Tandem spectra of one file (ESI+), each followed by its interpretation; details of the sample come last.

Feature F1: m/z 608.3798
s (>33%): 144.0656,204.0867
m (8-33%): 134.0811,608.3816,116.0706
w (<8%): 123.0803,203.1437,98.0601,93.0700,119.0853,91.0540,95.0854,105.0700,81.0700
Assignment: Candidate ion formulas, none certain: C33H54NO9+ (100% of fragment height). Under C33H54NO9+: main product ions: 204.0867 C8H14NO5+, 203.1437 C14H19O+, 123.0803 C8H11O+, 119.0853 C9H11+, 93.0700 C7H9+. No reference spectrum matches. Observed at 10.3 min.

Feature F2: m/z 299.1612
s (>33%): 299.1630 [C17H24NaO3+ precursor],267.1739,149.1326 [C11H17+],95.0856 [C7H11+]
m (8-33%): 81.0701 [C6H9+],239.1438 [C17H19O+ loss of H5NaO2],197.1327 [C15H17+],267.1393,157.1014 [C12H13+],133.1011,183.1169 [C14H15+],109.1010 [C8H13+],107.0855 [C8H11+],203.1795 [C15H23+ loss of C2HNaO3]
Assignment: Composition C17H24NaO3+; not identified further. This ion alone may not settle the call. Observed at 10.4 min.

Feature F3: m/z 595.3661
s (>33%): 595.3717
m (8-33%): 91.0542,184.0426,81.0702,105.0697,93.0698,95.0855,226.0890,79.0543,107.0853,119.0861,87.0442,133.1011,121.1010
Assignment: Low-mass fragments fit 119.0861 C9H11+, 107.0853 C8H11+, 105.0697 C8H9+, 95.0855 C7H11+, 93.0698 C7H9+, 91.0542 C7H7+, 87.0442 C4H7O2+, 81.0702 C6H9+, 79.0543 C6H7+. Commonly read as 91.0542 (benzyl or tropylium), though other structures fit. No formula scored well. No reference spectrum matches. Observed at 10.5 min.

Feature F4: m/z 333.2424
s (>33%): 91.0542 [C7H7+],241.2719,92.0575
m (8-33%): 240.2685,135.0804,301.1791,95.0855 [C7H11+],122.9784,111.0440 [C6H7O2+],109.1010 [C8H13+],104.9679,119.0855 [C9H11+],121.1012,333.2440
Assignment: Tentatively the lipid FA 19:2;O (C19H34O3, [M+Na]+). Observed at 10.5 min.

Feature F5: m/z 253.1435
s (>33%): 193.1223 [C12H17O2+ loss of C2H4O2],221.1167 [C13H17O3+ loss of CH4O]
m (8-33%): 211.1490,119.0856 [C9H11+],179.1430 [C12H19O+ loss of C2H2O3],133.1011,95.0855 [C7H11+],183.1164,209.1326,81.0701 [C6H9+],137.0598 [C8H9O2+],147.1170 [C11H15+],109.1011 [C8H13+],105.0700 [C8H9+]
Assignment: Tentative composition C14H21O4+. May be an in-source fragment. Observed at 10.6 min.

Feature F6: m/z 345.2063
s (>33%): 296.2297,345.2053 [C21H29O4+ precursor],278.2195,313.1794 [C20H25O3+ loss of CH4O]
m (8-33%): 107.0853 [C8H11+],93.0697 [C7H9+],81.0701 [C6H9+],285.1848 [C19H25O2+ loss of C2H4O2],121.1012,133.1008,95.0855 [C7H11+],211.1479 [C16H19+],271.1690 [C18H23O2+ loss of C3H6O2],119.0856 [C9H11+]
Assignment: Composition C21H29O4+; not identified further. Observed at 10.6 min.

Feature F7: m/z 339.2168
s (>33%): 109.1012 [C8H13+],121.1011,95.0856 [C7H11+]
m (8-33%): 251.1260,107.0855 [C8H11+],81.0701 [C6H9+],145.1015,133.1014,119.0854 [C9H11+],83.0493 [C5H7O+],105.0702 [C8H9+],93.0699 [C7H9+],159.1169 [C12H15+],123.1168 [C9H15+]
Assignment: Tentative composition C19H31O5+. Observed at 10.6 min.

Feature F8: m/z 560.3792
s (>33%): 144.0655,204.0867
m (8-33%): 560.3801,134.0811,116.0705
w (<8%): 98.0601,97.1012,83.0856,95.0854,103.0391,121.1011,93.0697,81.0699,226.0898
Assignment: Low-mass fragments fit 144.0655 C6H10NO3+, 134.0811 C5H12NO3+, 116.0705 C5H10NO2+. Candidate ion formulas, none certain: C29H54NO9+ (95% of fragment height). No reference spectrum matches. Observed at 10.6 min.

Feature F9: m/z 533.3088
s (>33%): 533.3085 [C28H46NaO8+ precursor],447.2354 [C23H36NaO7+ loss of C5H10O]
m (8-33%): 409.1830 [C19H30NaO8+],184.0425,226.0897,319.1519 [C16H24NaO5+],357.2033 [C20H30NaO4+]
w (<8%): 323.1469 [C15H24NaO6+],107.0854 [C8H11+],179.0684 [C8H12NaO3+],141.0002,105.0700 [C8H9+],253.1033,443.2750 [C25H40NaO5+ loss of C3H6O3]
Assignment: Ion C28H46NaO8+, likely [M+Na]+ of C28H46O8; structure open. This ion alone may not settle the call. Observed at 10.7 min.

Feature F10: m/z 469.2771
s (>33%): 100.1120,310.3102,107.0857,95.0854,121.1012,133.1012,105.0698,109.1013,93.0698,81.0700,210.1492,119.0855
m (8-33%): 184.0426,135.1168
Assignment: Low-mass fragments fit 135.1168 C10H15+, 119.0855 C9H11+, 109.1013 C8H13+, 107.0857 C8H11+, 105.0698 C8H9+, 100.1120 C6H14N+, 95.0854 C7H11+, 93.0698 C7H9+, 81.0700 C6H9+. No formula scored well. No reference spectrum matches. Observed at 10.8 min.

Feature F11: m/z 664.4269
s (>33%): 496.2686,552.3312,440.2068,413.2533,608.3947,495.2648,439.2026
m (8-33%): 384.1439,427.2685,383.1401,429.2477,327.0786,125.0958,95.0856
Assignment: Low-mass fragments fit 95.0856 C7H11+. No formula scored well. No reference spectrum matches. Observed at 10.9 min.

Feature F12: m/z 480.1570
s (>33%): 299.0613,223.0636,225.0431,208.9594
m (8-33%): 107.0855 [C8H11+],109.1012 [C8H13+],93.0698 [C7H9+],95.0856 [C7H11+],167.0554,119.0854 [C9H11+],81.0701 [C6H9+],133.1010,121.1012,147.1166 [C11H15+]
Assignment: Tentative composition C23H25F3N3O3S+. This ion alone may not settle the call. Observed at 10.9 min.

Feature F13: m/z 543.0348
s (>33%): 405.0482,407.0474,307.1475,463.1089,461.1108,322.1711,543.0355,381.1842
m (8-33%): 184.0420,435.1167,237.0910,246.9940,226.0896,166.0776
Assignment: No formula scored well. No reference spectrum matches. Observed at 11.0 min.

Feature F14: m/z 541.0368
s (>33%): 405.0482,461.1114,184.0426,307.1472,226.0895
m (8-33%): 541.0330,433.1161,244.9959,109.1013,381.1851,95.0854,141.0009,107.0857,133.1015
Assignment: Low-mass fragments fit 109.1013 C8H13+, 107.0857 C8H11+, 95.0854 C7H11+. No formula scored well. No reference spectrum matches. Observed at 11.0 min.

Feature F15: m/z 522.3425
s (>33%): 131.0856 [C10H11+],133.1012,95.0855 [C7H11+],504.3671,81.0699 [C6H9+],145.0495 [C6H9O4+],91.0542 [C7H7+],119.0855 [C9H11+],93.0699 [C7H9+],121.1012,145.1013,159.1169 [C12H15+],107.0855 [C8H11+],105.0699 [C8H9+]
Assignment: Tentative composition C29H48NO7+. Observed at 11.0 min.

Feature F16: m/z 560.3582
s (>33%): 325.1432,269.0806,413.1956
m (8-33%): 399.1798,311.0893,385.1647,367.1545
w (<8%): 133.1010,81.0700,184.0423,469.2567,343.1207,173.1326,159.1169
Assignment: Ion C32H50NO7+, likely [M+NH4]+ of C32H46O7; structure open. Much of the strong signal is not assigned to this ion. Observed at 11.0 min.

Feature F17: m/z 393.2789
s (>33%): 393.2801 [C27H37O2+ precursor],173.0959 [C12H13O+],81.0699 [C6H9+],320.3017,95.0854 [C7H11+],199.1115 [C14H15O+],265.1573,109.1009 [C8H13+]
m (8-33%): 337.3296,375.2682 [C27H35O+ loss of H2O],123.1167 [C9H15+],135.1170 [C10H15+],133.1012,121.1011
Assignment: Tentative composition C27H37O2+. Observed at 11.1 min.

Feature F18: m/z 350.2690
s (>33%): 333.2419 [C21H33O3+ loss of NH3],151.0966,89.0597
m (8-33%): 95.0855 [C7H11+],119.0854 [C9H11+],133.1010,121.1011,191.1430 [C13H19O+],157.0860 [C8H13O3+],315.2320 [C21H31O2+ loss of H2O + NH3],109.1011 [C8H13+],259.2053 [C18H27O+ loss of C3H9NO2],125.0595 [C7H9O2+],241.1953 [C18H25+]
Assignment: Ion C21H36NO3+, likely [M+NH4]+ of C21H32O3; structure open. Observed at 11.1 min.

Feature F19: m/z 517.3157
s (>33%): 237.1118 [C13H17O4+],209.1171 [C12H17O3+],184.0431
m (8-33%): 226.0897,121.1013,95.0856 [C7H11+],119.0855 [C9H11+],145.1006,131.0853 [C10H11+],93.0701 [C7H9+],461.2539 [C26H37O7+ loss of C4H8],293.1752 [C17H25O4+],109.1013 [C8H13+],181.0499 [C9H9O4+]
Assignment: Ion C30H45O7+, likely [M+H]+ of C30H44O7; structure open. Observed at 11.1 min.

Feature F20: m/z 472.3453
s (>33%): 95.0855 [C7H11+],319.2994 [C22H39O+],81.0700 [C6H9+],109.1012 [C8H13+],336.3259 [C22H42NO+],97.1012 [C7H13+],83.0857 [C6H11+],301.2882 [C22H37+],135.1170 [C10H15+],121.1010,123.1168 [C9H15+]
m (8-33%): 133.1014,161.1322 [C12H17+],149.1327 [C11H17+]
Assignment: Ion C26H50NO4S+, likely [M+H]+ of C26H49NO4S; structure open. Observed at 11.1 min.

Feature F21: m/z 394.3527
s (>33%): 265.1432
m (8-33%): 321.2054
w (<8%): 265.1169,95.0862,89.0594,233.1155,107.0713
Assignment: Composition C21H48NO5+; not identified further. This scan alone may not settle the call. Much of the strong signal is not assigned to this ion. Observed at 11.2 min.

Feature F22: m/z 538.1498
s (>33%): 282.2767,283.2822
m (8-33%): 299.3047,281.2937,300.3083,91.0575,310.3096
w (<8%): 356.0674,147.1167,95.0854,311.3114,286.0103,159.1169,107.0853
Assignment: Low-mass fragments fit 159.1169 C12H15+, 147.1167 C11H15+, 107.0853 C8H11+, 95.0854 C7H11+. No formula scored well. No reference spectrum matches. Observed at 11.2 min.

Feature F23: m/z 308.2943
s (>33%): 95.0855 [C7H11+],81.0701 [C6H9+],109.1012 [C8H13+],291.2673 [C20H35O+ loss of NH3],273.2570 [C20H33+ loss of H2O + NH3],83.0856 [C6H11+],308.2932 [C20H38NO+ precursor],97.1011 [C7H13+]
m (8-33%): 121.1010,133.1012,93.0698 [C7H9+],123.1170 [C9H15+],161.1321 [C12H17+],135.1166 [C10H15+]
Assignment: Ion C20H38NO+, likely [M+H]+ of C20H37NO; structure open. Observed at 11.2 min.

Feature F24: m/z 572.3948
s (>33%): 219.1742 [C15H23O+]
m (8-33%): 499.3047 [C30H43O6+ loss of C4H11N],163.1120 [C11H15O+],443.2437 [C26H35O6+],253.1437 [C14H21O4+]
w (<8%): 481.2977,219.1008 [C13H15O3+],411.2167,201.1284,425.2350,275.1643 [C17H23O3+],107.0856 [C8H11+],213.7772,95.0853
Assignment: Ion C34H54NO6+, likely [M+NH4]+ of C34H50O6; structure open. Likely class: Benzene and substituted derivatives. Observed at 11.3 min.

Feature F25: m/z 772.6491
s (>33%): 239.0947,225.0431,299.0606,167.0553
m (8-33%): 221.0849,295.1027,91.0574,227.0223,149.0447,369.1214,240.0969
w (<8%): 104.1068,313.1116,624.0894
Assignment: Likely siloxane background ion. Observed at 11.4 min.

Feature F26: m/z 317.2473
s (>33%): 317.2473 [C21H33O2+ precursor]
m (8-33%): 125.0962 [C8H13O+],285.2211 [C20H29O+ loss of CH4O],191.1429 [C13H19O+],121.1012,93.0699 [C7H9+],177.1277 [C12H17O+]
w (<8%): 95.0854 [C7H11+],215.1421 [C15H19O+],229.1588 [C16H21O+ loss of C5H12O],81.0700 [C6H9+],267.2115 [C20H27+ loss of CH6O2],173.1324 [C13H17+],217.1586 [C15H21O+]
Assignment: Ion C21H33O2+, likely [M+H]+ of C21H32O2; structure open. Observed at 11.4 min.

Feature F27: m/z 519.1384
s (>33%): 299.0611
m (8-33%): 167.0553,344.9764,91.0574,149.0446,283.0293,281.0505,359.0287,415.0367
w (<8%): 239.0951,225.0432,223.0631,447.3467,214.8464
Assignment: Likely siloxane background ion. Observed at 11.8 min.

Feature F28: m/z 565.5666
s (>33%): 282.2788 [C18H36NO+],310.3099 [C20H40NO+]
m (8-33%): 281.2949 [C18H37N2+],309.3261 [C20H41N2+],299.3048 [C18H39N2O+],327.3363 [C20H43N2O+],565.5662 [C36H73N2O2+ precursor]
w (<8%): 91.9102,159.1735,235.7944,263.2879
Assignment: [M+H]+ of C36H72N2O2; probably N-[2-(hexadecanoylamino)ethyl]octadecanamide, CCCCCCCCCCCCCCCCCC(=O)NCCNC(=O)CCCCCCCCCCCCCCC or a near isomer. Likely class: Fatty Acyls. Observed at 12.6 min.
Structure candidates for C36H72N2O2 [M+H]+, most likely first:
  0.73 N-[2-(hexadecanoylamino)ethyl]octadecanamide, CCCCCCCCCCCCCCCCCC(=O)NCCNC(=O)CCCCCCCCCCCCCCC
  0.27 none of these

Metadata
Source given for the study: environmental samples
Instrument: Q Exactive
Preparation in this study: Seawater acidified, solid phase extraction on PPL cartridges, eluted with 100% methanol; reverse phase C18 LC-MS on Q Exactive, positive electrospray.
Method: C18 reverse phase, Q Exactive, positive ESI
Extract: solid phase extraction (PPL), methanol
Material: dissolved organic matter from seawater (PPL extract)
Project: Lab ETNP 2017 and 2018
